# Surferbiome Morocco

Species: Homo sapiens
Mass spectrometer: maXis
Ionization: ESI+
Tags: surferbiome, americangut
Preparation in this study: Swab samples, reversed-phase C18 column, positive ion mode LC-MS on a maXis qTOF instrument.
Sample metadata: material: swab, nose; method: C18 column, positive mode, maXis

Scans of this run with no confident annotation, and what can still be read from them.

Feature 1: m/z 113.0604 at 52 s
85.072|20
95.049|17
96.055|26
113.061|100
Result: The ion is C6H9O2+.

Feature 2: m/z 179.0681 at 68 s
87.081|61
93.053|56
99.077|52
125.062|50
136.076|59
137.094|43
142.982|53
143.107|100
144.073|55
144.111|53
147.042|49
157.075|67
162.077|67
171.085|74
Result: Best ion formula, uncertain: C8H12NaO3+. Another ion of the same compound would help confirm this.

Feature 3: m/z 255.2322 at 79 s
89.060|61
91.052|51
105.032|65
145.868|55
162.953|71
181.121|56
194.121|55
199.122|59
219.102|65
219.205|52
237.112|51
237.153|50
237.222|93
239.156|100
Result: Best ion formula, uncertain: C16H31O2+. This scan alone may not settle the call. Much of the strong signal is not assigned to this ion.

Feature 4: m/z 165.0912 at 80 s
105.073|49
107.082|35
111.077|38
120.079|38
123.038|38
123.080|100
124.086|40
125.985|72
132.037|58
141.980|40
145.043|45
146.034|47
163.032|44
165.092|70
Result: Precursor loses C2H2O to 123.080.

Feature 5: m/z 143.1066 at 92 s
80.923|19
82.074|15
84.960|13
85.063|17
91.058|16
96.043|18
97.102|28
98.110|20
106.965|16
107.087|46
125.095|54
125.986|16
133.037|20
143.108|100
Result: Best ion formula, uncertain: C8H15O2+.

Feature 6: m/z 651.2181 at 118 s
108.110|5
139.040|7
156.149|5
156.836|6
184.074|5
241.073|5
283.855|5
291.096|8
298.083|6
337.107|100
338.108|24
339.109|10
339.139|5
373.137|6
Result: Best ion formula, uncertain: C36H36NaO10+. Another ion of the same compound would help confirm this. Confidence 0.62.
Annotated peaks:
m/z 139.040 C7H7O3+

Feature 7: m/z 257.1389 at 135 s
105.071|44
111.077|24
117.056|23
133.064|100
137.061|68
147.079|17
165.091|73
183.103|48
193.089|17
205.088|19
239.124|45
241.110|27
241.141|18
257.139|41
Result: Best ion formula, uncertain: C13H21O5+. Confidence 0.54.
Annotated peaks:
m/z 257.139 C13H21O5+ (precursor)
m/z 241.110 C12H17O5+ (CH4 lost)
m/z 205.088 C12H13O3+ (CH8O2 lost)
m/z 193.089 C11H13O3+ (C2H8O2 lost)
m/z 183.103 C10H15O3+ (C3H6O2 lost)
m/z 165.091 C10H13O2+ (C3H8O3 lost)
m/z 137.061 C8H9O2+
m/z 133.064 C9H9O+
m/z 117.056 C5H9O3+
m/z 105.071 C8H9+

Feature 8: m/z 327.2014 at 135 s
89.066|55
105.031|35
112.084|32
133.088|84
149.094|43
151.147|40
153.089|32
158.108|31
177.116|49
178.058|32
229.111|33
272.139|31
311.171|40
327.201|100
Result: Best ion formula, uncertain: C14H31O8+. This scan alone may not settle the call. Much of the strong signal is not assigned to this ion.

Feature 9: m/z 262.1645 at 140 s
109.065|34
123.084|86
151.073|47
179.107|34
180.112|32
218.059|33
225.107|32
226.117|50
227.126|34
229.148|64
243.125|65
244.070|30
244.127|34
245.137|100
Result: Best ion formula, uncertain: C12H24NO5+. This scan alone may not settle the call. Much of the strong signal is not assigned to this ion.

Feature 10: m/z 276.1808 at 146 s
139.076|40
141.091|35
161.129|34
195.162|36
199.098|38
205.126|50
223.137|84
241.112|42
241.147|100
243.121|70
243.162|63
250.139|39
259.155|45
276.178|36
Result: Precursor loses NH3 to 259.155.

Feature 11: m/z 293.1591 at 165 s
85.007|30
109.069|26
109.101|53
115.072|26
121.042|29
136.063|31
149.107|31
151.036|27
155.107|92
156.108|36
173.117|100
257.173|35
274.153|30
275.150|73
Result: Precursor loses H2O to 275.150.

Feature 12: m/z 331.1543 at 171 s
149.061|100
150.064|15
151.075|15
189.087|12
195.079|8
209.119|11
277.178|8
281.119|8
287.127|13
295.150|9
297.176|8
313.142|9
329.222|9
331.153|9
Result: Unknown.

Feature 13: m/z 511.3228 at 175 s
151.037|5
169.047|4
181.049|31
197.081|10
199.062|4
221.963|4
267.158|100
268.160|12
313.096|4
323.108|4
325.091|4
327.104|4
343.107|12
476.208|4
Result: Best ion formula, uncertain: C26H48NaO8+. This scan alone may not settle the call. Confidence 0.80.
Annotated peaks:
m/z 267.158 C13H24NaO4+
m/z 199.062 C9H11O5+
m/z 181.049 C7H10NaO4+
m/z 151.037 C6H8NaO3+

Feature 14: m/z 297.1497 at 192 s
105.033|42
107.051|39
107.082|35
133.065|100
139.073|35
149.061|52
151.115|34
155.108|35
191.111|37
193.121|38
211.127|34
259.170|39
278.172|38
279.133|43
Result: No confident match or formula.

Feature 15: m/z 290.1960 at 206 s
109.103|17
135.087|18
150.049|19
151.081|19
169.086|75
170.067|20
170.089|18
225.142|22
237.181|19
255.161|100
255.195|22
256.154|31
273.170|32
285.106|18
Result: Ranked ion formulas (unconfirmed): C14H28NO5+ 0.15. Precursor loses NH3 to 273.170, H2O + NH3 to 255.161. Fragments with one fitting formula: 109.103 C8H13+.

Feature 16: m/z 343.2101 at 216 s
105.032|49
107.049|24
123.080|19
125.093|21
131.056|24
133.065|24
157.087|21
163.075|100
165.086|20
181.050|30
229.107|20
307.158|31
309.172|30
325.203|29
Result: No annotation.

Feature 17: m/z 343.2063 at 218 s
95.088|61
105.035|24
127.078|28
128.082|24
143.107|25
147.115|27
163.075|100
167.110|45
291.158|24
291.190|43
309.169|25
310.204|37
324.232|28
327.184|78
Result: Fragments with one fitting formula: 127.078 C7H11O2+, 95.088 C7H11+.

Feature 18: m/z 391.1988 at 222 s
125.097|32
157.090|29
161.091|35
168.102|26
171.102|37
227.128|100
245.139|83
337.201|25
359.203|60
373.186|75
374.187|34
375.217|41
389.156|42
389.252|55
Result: Precursor loses C6H10O4 to 245.139.

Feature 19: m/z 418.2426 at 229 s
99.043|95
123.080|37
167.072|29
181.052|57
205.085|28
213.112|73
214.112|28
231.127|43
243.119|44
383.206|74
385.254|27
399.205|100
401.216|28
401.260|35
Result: Precursor loses NH3 to 401.216, H2O + NH3 to 383.206.

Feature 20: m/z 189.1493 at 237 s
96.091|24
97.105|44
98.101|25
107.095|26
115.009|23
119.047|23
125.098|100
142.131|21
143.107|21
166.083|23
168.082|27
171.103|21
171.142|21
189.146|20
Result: Best ion formula, uncertain: C10H21O3+. Much of the strong signal is not assigned to this ion.

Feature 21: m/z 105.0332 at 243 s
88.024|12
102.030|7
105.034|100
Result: Best ion formula, uncertain: C7H5O+. Possibly formed in the source.

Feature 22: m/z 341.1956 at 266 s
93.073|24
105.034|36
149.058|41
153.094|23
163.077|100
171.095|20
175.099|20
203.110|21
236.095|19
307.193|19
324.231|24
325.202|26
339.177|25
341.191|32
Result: No confident match or formula.

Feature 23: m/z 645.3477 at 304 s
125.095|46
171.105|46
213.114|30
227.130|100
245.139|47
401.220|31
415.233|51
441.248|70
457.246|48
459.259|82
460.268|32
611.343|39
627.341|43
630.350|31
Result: Ranked ion formulas (unconfirmed): C39H49O8+ 0.67; C40H45N4O4+ 0.12. The first would be C39H48O8 as [M+H]+. Assuming C39H49O8+: fragment formulas: 627.341 C39H47O7+, 459.259 C30H35O4+, 457.246 C30H33O4+, 401.220 C20H33O8+, 245.139 C12H21O5+, 227.130 C12H19O4+, 213.114 C11H17O4+, 171.105 C9H15O3+, 125.095 C8H13O+. Precursor loses H2O to 627.341.

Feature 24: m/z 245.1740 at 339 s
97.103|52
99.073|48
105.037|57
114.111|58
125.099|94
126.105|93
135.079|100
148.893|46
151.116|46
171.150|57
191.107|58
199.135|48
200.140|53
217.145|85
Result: Best ion formula, uncertain: C13H25O4+. This scan alone may not settle the call. Much of the strong signal is not assigned to this ion.

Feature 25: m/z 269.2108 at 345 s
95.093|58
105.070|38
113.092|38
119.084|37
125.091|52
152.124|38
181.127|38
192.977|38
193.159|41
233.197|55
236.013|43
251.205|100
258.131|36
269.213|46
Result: The ion is C16H29O3+. This scan alone may not settle the call. Much of the strong signal is not assigned to this ion.

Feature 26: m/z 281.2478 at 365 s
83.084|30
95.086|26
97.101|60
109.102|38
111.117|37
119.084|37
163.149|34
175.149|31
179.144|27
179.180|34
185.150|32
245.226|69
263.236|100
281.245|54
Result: Precursor loses H2O to 263.236, 2 H2O to 245.226. Fragments with one fitting formula: 111.117 C8H15+, 97.101 C7H13+.

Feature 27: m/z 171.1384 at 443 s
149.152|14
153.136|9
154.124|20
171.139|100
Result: Best ion formula, uncertain: C10H19O2+. Possibly formed in the source.

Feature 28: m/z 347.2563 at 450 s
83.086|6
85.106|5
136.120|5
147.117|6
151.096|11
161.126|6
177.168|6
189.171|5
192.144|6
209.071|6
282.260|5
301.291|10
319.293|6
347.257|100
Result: Best ion formula, uncertain: C20H36NaO3+. Another ion of the same compound would help confirm this.

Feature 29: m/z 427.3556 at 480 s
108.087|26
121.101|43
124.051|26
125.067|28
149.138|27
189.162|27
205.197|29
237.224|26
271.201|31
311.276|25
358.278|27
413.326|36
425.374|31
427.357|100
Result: Best ion formula, uncertain: C29H47O2+. This scan alone may not settle the call. Much of the strong signal is not assigned to this ion.

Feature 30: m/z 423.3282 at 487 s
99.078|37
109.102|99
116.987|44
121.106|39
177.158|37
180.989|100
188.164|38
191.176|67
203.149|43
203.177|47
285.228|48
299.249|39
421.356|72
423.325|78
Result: Best ion formula, uncertain: C27H44NaO2+. Another ion of the same compound would help confirm this. Much of the strong signal is not assigned to this ion.

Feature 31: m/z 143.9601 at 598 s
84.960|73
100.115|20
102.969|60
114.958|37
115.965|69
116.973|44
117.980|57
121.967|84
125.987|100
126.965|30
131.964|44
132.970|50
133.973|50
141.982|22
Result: Likely inorganic or metal-containing ion. This scan alone may not settle the call. Confidence 0.78.
